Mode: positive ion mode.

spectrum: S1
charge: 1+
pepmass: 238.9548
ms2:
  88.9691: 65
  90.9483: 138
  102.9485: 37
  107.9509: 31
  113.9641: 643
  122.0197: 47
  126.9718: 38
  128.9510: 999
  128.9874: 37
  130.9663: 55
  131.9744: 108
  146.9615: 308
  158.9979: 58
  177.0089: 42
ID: Reads as inorganic or metal-containing ion. Confidence 0.80. tR 46 s.

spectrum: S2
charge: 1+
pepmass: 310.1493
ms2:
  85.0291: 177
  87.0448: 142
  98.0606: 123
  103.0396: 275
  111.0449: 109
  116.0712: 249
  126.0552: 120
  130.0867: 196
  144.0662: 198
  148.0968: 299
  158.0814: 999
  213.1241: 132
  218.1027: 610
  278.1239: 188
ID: Likely formula C12H23NO8 ([M+H]+, ion C12H24NO8+). Confidence 0.88. tR 47 s.
Peak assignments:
  278.1239 = C11H20NO7+ (loss of CH4O)
  218.1027 = C9H16NO5+ (loss of C3H8O3)
  158.0814 = C7H12NO3+
  148.0968 = C6H14NO3+
  144.0662 = C6H10NO3+
  130.0867 = C6H12NO2+
  126.0552 = C6H8NO2+
  116.0712 = C5H10NO2+
  111.0449 = C6H7O2+
  103.0396 = C4H7O3+
  98.0606 = C5H8NO+
  87.0448 = C4H7O2+
  85.0291 = C4H5O2+
Candidates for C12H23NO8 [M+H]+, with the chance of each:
  COC1OC(CC2(CO)NCC(O)C2O)C(O)C(O)C1O 7%
  COC1OC(CN2CC(O)C(O)C2CO)C(O)C(O)C1O 5%
  other 88%

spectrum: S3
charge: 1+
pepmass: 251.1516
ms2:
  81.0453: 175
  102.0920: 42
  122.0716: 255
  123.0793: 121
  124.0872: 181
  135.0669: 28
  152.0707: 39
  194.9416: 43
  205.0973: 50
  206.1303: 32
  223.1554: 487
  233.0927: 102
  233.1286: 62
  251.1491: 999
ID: Fragments with one fitting formula: 135.0669 C6H7N4+, 124.0872 C6H10N3+, 122.0716 C6H8N3+, 102.0920 C5H12NO+, 81.0453 C4H5N2+. tR 59 s.

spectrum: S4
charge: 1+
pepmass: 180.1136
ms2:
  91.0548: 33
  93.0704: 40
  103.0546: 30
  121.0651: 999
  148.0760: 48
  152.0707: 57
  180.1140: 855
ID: Likely formula C9H13N3O ([M+H]+, ion C9H14N3O+). Confidence 0.87. tR 66 s.
Peak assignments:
  180.1140 = C9H14N3O+ precursor
  121.0651 = C8H9O+ (loss of CH5N3)

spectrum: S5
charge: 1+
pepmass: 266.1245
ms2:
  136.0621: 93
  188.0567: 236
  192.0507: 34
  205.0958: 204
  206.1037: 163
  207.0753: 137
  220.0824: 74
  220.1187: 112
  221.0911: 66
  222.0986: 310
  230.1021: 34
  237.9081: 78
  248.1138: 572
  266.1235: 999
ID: Precursor loses H2O to 248.1138, C2H6O to 220.0824, C2H4O2 to 206.1037. Fragments with one fitting formula: 136.0621 C5H6N5+. Commonly read as 136.0621 (protonated adenine), though other structures fit. tR 87 s.

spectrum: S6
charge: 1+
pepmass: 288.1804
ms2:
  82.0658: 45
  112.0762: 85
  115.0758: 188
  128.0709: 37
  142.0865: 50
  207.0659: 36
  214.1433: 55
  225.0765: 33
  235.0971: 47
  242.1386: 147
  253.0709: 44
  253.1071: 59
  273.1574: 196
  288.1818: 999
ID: Tentative composition C14H26NO5+. Confidence 0.84. tR 153 s.
Peak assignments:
  288.1818 = C14H26NO5+ precursor
  242.1386 = C12H20NO4+ (loss of C2H6O)
  142.0865 = C7H12NO2+
  128.0709 = C6H10NO2+
  115.0758 = C6H11O2+
  112.0762 = C6H10NO+
  82.0658 = C5H8N+

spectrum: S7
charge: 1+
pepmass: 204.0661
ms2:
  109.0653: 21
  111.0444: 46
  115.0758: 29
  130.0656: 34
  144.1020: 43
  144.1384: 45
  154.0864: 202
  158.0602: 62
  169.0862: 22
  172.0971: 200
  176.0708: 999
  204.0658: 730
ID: Likely formula C11H9NO3 ([M+H]+, ion C11H10NO3+). Confidence 0.85. tR 155 s.
Peak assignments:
  204.0658 = C11H10NO3+ precursor
  176.0708 = C10H10NO2+ (loss of CO)
  158.0602 = C10H8NO+ (loss of CH2O2)
  111.0444 = C6H7O2+ (loss of C5H3NO)

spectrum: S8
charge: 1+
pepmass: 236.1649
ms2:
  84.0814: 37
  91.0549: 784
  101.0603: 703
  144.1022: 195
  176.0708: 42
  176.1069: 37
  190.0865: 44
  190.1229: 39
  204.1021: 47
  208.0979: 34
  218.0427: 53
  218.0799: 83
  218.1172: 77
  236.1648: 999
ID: Ion formula C14H22NO2+; adduct and structure open. Confidence 0.99. tR 162 s.
Peak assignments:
  236.1648 = C14H22NO2+ precursor
  190.1229 = C12H16NO+ (loss of C2H6O)
  176.1069 = C11H14NO+ (loss of C3H8O)
  144.1022 = C7H14NO2+ (loss of C7H8)
  101.0603 = C5H9O2+
  91.0549 = C7H7+
  84.0814 = C5H10N+
Candidates, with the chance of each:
  benzyl-(4-methoxy-4-oxobutyl)-dimethylazanium, COC(=O)CCC[N+](C)(C)Cc1ccccc1 as [M]+ 24%
  5-(1-phenylpropan-2-ylamino)pentanoic acid, CC(Cc1ccccc1)NCCCCC(=O)O as [M+H]+ 5%
  other 71%

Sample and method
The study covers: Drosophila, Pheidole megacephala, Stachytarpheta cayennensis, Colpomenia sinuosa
Acquired on: Q Exactive
Preparation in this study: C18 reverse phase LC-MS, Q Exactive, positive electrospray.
Material: seawater dissolved organic matter
Extract: methanol (100%)
Method: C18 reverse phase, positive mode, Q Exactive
Latitude and longitude as deposited: 21.64 N, 158.06 W
Study: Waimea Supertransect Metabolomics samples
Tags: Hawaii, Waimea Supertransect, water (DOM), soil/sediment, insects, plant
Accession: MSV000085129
